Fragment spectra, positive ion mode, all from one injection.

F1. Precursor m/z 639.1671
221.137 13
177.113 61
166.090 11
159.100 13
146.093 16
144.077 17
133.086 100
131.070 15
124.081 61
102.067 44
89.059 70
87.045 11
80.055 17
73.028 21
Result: By mass alone: 133.086 C6H13O3+, 89.059 C4H9O2+. Often a marker: 133.086 (polyethylene glycol unit), 89.059 (polyethylene glycol unit); isomers are possible. Formula: undetermined. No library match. Elutes at 5.3 min.

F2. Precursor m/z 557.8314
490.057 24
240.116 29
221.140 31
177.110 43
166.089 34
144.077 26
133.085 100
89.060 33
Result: By mass alone: 144.077 C5H10N3O2+, 89.060 C4H9O2+. Often a marker: 89.060 (polyethylene glycol unit); isomers are possible. Formula: undetermined. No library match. Elutes at 4.5 min.

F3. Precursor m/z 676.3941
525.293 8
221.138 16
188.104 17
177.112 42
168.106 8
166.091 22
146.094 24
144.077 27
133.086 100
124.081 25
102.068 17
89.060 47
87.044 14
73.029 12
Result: By mass alone: 144.077 C5H10N3O2+, 89.060 C4H9O2+, 87.044 C4H7O2+, 73.029 C3H5O2+. Often a marker: 89.060 (polyethylene glycol unit); isomers are possible. Formula: undetermined. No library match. Elutes at 5.3 min.

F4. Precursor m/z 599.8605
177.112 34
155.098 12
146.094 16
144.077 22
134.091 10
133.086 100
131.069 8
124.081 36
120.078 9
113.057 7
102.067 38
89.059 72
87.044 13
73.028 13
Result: By mass alone: 144.077 C5H10N3O2+, 133.086 C6H13O3+, 89.059 C4H9O2+, 87.044 C4H7O2+, 73.028 C3H5O2+. Often a marker: 133.086 (polyethylene glycol unit), 89.059 (polyethylene glycol unit); isomers are possible. Formula: undetermined. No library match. Elutes at 5.1 min.

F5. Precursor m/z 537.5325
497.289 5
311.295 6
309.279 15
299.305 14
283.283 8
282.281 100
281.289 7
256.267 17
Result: Tentative composition C34H69N2O2+. This scan alone may not settle the call. Elutes at 9.3 min.

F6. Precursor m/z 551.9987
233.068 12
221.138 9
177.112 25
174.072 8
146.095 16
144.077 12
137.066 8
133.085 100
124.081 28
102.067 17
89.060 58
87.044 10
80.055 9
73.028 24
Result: By mass alone: 89.060 C4H9O2+, 87.044 C4H7O2+, 73.028 C3H5O2+. Often a marker: 89.060 (polyethylene glycol unit); isomers are possible. Formula: undetermined. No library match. Elutes at 5.3 min.

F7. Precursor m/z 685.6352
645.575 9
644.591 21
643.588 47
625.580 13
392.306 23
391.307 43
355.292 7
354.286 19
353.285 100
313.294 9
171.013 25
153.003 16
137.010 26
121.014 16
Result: Neutral losses: C3H6 to 643.588. Candidate ion formulas, none certain: C42H85O6+ 0.35. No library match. Elutes at 9.3 min.

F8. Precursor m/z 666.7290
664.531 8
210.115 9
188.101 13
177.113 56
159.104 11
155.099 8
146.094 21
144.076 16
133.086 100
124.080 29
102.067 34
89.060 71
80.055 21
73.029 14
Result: By mass alone: 144.076 C5H10N3O2+, 133.086 C6H13O3+, 89.060 C4H9O2+. Often a marker: 133.086 (polyethylene glycol unit), 89.060 (polyethylene glycol unit); isomers are possible. Formula: undetermined. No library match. Elutes at 5.5 min.

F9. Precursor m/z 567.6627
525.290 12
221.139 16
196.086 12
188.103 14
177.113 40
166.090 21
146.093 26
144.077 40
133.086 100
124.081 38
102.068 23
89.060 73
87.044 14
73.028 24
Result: By mass alone: 133.086 C6H13O3+, 89.060 C4H9O2+, 87.044 C4H7O2+, 73.028 C3H5O2+. Often a marker: 133.086 (polyethylene glycol unit), 89.060 (polyethylene glycol unit); isomers are possible. Formula: undetermined. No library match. Elutes at 5.4 min.

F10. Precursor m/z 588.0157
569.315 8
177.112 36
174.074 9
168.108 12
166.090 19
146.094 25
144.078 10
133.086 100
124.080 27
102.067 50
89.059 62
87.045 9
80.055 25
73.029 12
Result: By mass alone: 133.086 C6H13O3+, 89.059 C4H9O2+, 87.045 C4H7O2+, 73.029 C3H5O2+. Often a marker: 133.086 (polyethylene glycol unit), 89.059 (polyethylene glycol unit); isomers are possible. Formula: undetermined. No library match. Elutes at 5.4 min.

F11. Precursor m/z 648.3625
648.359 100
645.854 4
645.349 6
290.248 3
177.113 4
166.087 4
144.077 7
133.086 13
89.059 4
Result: By mass alone: 166.087 C9H12NO2+, 133.086 C6H13O3+. Often a marker: 133.086 (polyethylene glycol unit); isomers are possible. Formula: undetermined. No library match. Elutes at 4.7 min.

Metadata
Instrument: maXis
Study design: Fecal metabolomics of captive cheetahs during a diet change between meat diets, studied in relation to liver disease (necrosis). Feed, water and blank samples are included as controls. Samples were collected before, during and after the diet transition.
Material: standard mix
Method: C18 positive ESI maXis
Run type: standard
Title: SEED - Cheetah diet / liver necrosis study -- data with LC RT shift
